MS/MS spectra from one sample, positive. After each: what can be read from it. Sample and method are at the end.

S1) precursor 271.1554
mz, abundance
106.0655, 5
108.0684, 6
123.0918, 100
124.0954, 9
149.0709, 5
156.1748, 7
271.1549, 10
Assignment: Tentative composition C15H19N4O+. tR 1.5 min.
Ranked candidates for C15H18N4O [M+H]+: 1,3-bis(5-amino-2-methylphenyl)urea, Cc1ccc(N)cc1NC(=O)Nc1cc(N)ccc1C: 45%; 1,3-bis(3-amino-4-methylphenyl)urea, Cc1ccc(NC(=O)Nc2ccc(C)c(N)c2)cc1N: 5%; 1,3-bis(3-amino-2-methylphenyl)urea, Cc1c(N)cccc1NC(=O)Nc1cccc(N)c1C: 3%; other: 47%
Peak assignments: 106.0655: C7H8N+; 123.0918: C7H11N2+; 149.0709: C8H9N2O+; 271.1549: C15H19N4O+ (precursor)

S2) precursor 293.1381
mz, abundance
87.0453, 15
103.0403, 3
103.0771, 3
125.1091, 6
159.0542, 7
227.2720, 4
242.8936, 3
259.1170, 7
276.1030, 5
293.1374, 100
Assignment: Tentative composition C15H18N4NaO+. This ion alone may not settle the call. tR 1.5 min.

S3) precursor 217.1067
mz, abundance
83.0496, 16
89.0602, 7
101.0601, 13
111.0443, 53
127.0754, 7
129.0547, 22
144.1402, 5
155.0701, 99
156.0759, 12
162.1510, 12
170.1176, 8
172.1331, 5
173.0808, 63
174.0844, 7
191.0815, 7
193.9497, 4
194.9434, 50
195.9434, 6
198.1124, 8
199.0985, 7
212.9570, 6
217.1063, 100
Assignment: [M+H]+ of C10H16O5; a weak lead is Lactone G (AA-DEG), O=C1CCCCC(=O)OCCOCCO1 or something close to it. tR 1.5 min.
Ranked candidates for C10H16O5 [M+H]+: Lactone G (AA-DEG), O=C1CCCCC(=O)OCCOCCO1: 44%; other: 56%
Peak assignments: 83.0496: C5H7O+; 89.0602: C4H9O2+; 101.0601: C5H9O2+; 111.0443: C6H7O2+; 127.0754: C7H11O2+; 129.0547: C6H9O3+; 173.0808: C8H13O4+; 199.0985: C10H15O4+; 217.1063: C10H17O5+ (precursor)

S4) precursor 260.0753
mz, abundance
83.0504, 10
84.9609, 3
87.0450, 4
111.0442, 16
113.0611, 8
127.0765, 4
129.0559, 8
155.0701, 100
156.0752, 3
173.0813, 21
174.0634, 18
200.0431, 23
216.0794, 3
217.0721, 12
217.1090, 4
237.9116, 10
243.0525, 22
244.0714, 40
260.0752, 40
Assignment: Tentative composition C9H11N5NaO3+. A better scan would help confirm this. tR 1.6 min.
Peak assignments: 83.0504: C5H7O+; 87.0450: C4H7O2+; 111.0442: C6H7O2+; 113.0611: C6H9O2+; 129.0559: C6H9O3+; 200.0431: C8H7N3NaO2+; 217.0721: C8H10N4NaO2+; 260.0752: C9H11N5NaO3+ (precursor)

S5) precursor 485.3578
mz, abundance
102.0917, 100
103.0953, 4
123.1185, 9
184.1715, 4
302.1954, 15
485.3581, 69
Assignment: Likely CC1(C)CC(OC(=O)CCC(=O)OC2CC(C)(C)N(CCO)C(C)(C)C2)CC(C)(C)N1CCO (C26H48N2O6, [M+H]+). tR 1.6 min.
Ranked candidates for C26H48N2O6 [M+H]+: CC1(C)CC(OC(=O)CCC(=O)OC2CC(C)(C)N(CCO)C(C)(C)C2)CC(C)(C)N1CCO: 72%; CCON1C(C)(C)CC(OC(=O)CCC(=O)OC2CC(C)(C)N(OCC)C(C)(C)C2)CC1(C)C: 4%; other: 24%
Peak assignments: 102.0917: C5H12NO+; 123.1185: C9H15+; 302.1954: C15H28NO5+ (*OC(=O)CCC(=O)OC1CC(C)(C)N(CCO)C(C)(C)C1); 485.3581: C26H49N2O6+ (precursor)

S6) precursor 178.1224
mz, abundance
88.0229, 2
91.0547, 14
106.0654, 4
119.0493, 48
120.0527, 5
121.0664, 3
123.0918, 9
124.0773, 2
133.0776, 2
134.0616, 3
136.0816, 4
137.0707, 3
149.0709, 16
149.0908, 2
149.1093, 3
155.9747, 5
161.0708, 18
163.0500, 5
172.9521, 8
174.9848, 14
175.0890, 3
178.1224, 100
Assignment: Ion formula C11H16NO+; adduct and structure open. tR 1.6 min.

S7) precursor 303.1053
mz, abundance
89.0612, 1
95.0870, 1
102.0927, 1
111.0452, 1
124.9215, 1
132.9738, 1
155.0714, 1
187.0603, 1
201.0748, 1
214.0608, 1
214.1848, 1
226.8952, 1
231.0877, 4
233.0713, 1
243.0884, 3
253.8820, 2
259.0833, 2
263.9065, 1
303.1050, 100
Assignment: Likely formula C11H20O8 ([M+Na]+, ion C11H20NaO8+). A better scan would help confirm this. tR 1.6 min.
Peak assignments: 89.0612: C4H9O2+; 95.0870: C7H11+; 111.0452: C6H7O2+; 132.9738: CH2NaO6+; 187.0603: C8H11O5+; 231.0877: C10H15O6+; 243.0884: C11H15O6+; 303.1050: C11H20NaO8+ (precursor)

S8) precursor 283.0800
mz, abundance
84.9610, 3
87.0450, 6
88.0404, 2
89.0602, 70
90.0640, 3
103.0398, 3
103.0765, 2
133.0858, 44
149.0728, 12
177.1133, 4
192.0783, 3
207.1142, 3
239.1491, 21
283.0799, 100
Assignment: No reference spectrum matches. No formula scored well. By mass alone: 89.0602 C4H9O2+, 87.0450 C4H7O2+. tR 1.6 min.

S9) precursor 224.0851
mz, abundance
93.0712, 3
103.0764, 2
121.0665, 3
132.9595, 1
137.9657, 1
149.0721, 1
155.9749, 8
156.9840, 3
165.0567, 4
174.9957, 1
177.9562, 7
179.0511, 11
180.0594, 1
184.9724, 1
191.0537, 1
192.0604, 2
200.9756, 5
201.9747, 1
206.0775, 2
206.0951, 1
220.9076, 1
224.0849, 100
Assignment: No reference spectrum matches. No formula scored well. Mass differences fit CH4O to 192.0604. By mass alone: 93.0712 C7H9+. tR 1.6 min.

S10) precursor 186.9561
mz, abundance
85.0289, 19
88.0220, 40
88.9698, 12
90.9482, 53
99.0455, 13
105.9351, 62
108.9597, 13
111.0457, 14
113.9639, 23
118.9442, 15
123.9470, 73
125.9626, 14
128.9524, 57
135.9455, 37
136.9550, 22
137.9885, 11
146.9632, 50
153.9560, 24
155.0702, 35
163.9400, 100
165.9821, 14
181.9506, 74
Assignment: Likely inorganic or metal-containing ion. tR 1.7 min.

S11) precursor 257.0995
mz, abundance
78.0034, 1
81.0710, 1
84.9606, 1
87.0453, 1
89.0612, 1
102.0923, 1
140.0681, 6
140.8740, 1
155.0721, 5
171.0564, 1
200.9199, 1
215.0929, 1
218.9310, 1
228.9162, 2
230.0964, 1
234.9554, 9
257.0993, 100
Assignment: Ion formula C10H18NaO6+; adduct and structure open. This ion alone may not settle the call. tR 1.7 min.

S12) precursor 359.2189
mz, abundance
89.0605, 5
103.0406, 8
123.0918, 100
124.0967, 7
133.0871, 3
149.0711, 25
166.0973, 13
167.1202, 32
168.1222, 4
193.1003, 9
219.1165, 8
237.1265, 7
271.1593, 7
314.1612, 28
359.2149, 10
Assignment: Tentative composition C18H27N6O2+. tR 1.7 min.
Peak assignments: 123.0918: C7H11N2+; 149.0711: C8H9N2O+; 166.0973: C8H12N3O+; 314.1612: C16H20N5O2+

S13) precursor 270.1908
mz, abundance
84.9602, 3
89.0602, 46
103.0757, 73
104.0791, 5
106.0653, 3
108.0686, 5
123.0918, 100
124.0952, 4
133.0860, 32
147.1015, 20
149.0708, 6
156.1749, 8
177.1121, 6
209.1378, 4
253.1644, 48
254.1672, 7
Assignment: Ion formula C11H28NO6+; adduct and structure open. Class: Organooxygen compounds. tR 1.7 min.
Peak assignments: 89.0602: C4H9O2+; 103.0757: C5H11O2+; 147.1015: C7H15O3+; 156.1749: C10H22N+; 177.1121: C8H17O4+; 253.1644: C11H25O6+

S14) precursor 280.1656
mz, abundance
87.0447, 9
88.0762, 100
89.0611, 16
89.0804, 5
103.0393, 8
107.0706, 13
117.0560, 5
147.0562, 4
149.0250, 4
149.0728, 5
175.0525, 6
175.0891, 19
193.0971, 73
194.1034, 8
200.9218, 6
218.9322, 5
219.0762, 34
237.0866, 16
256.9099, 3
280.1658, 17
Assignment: Tentative composition C14H22N3O3+. tR 1.7 min.
Peak assignments: 87.0447: C4H7O2+; 88.0762: C4H10NO+; 103.0393: C4H7O3+; 107.0706: C4H11O3+; 117.0560: C5H9O3+; 149.0250: C8H5O3+; 149.0728: C8H9N2O+; 193.0971: C10H13N2O2+; 280.1658: C14H22N3O3+ (precursor)

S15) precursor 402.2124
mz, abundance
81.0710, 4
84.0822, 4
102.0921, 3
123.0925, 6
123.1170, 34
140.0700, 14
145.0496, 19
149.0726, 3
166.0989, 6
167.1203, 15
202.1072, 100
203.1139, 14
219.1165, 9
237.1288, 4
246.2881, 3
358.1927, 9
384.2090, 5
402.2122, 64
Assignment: Likely formula C19H31NO8 ([M+H]+, ion C19H32NO8+). Class: Carboxylic acids and derivatives. A better scan would help confirm this. tR 1.8 min.
Ranked candidates for C19H31NO8 [M+H]+: CC1(C)CC(OC(=O)CCC(=O)O)CC(C)(C)N1CCOC(=O)CCC(=O)O (in silico): 18%; other: 82%
Peak assignments: 81.0710: C6H9+; 123.1170: C9H15+; 140.0700: C7H10NO2+; 145.0496: C6H9O4+; 202.1072: C9H16NO4+; 219.1165: C17H15+; 402.2122: C19H32NO8+ (precursor)

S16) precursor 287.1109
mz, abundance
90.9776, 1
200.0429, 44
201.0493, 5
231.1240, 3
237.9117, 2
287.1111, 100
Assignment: Likely formula C12H16N4O3 ([M+Na]+, ion C12H16N4NaO3+). This ion alone may not settle the call. tR 1.8 min.
Peak assignments: 200.0429: C8H7N3NaO2+; 287.1111: C12H16N4NaO3+ (precursor)

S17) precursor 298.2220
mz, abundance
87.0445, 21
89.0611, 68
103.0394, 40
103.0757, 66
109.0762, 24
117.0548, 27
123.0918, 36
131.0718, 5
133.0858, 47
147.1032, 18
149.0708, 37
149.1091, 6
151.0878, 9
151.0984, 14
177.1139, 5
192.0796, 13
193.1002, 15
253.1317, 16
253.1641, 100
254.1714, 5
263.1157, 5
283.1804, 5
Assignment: Tentative composition C13H32NO6+. tR 1.8 min.
Peak assignments: 87.0445: C4H7O2+; 89.0611: C4H9O2+; 103.0394: C4H7O3+; 103.0757: C5H11O2+; 117.0548: C5H9O3+; 131.0718: C6H11O3+; 147.1032: C7H15O3+; 151.0984: C6H15O4+; 253.1641: C11H25O6+

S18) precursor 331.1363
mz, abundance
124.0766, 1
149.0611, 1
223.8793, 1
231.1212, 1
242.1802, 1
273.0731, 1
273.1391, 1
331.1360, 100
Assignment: Ion formula C13H24NaO8+; adduct and structure open. This ion alone may not settle the call. tR 1.8 min.

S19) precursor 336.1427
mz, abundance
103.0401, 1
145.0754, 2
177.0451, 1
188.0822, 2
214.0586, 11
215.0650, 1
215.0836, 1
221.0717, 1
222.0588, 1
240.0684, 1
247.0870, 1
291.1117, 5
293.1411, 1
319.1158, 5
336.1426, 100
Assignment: Tentative composition C16H19N5NaO2+. A better scan would help confirm this. tR 1.8 min.
Peak assignments: 188.0822: C10H10N3O+; 214.0586: C9H9N3NaO2+; 221.0717: C14H9N2O+; 319.1158: C16H16N4NaO2+; 336.1426: C16H19N5NaO2+ (precursor)

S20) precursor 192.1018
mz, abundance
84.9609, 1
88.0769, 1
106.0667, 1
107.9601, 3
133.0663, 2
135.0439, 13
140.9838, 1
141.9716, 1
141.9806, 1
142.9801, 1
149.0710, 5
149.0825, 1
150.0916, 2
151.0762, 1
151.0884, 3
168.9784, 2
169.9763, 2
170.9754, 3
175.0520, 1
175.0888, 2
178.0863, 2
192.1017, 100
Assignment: Tentative composition C11H14NO2+. A better scan would help confirm this. tR 1.8 min.

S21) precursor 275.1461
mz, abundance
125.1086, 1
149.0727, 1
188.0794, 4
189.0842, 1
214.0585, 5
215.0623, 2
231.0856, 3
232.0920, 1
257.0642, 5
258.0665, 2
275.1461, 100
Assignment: Ion formula C11H24NaO6+; adduct and structure open. This ion alone may not settle the call. tR 1.9 min.

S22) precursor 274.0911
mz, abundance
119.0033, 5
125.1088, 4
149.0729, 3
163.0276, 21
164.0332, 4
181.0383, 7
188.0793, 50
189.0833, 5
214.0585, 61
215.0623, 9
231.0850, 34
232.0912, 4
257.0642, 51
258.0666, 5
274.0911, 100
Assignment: Tentative composition C10H13N5NaO3+. tR 1.9 min.
Peak assignments: 125.1088: C7H13N2+; 149.0729: C8H9N2O+; 181.0383: C9H6N2NaO+; 214.0585: C9H9N3NaO2+; 231.0850: C9H12N4NaO2+; 257.0642: C10H10N4NaO3+; 274.0911: C10H13N5NaO3+ (precursor)

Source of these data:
Organism or sample type: Homo sapiens
Mass spectrometer: Q Exactive
Study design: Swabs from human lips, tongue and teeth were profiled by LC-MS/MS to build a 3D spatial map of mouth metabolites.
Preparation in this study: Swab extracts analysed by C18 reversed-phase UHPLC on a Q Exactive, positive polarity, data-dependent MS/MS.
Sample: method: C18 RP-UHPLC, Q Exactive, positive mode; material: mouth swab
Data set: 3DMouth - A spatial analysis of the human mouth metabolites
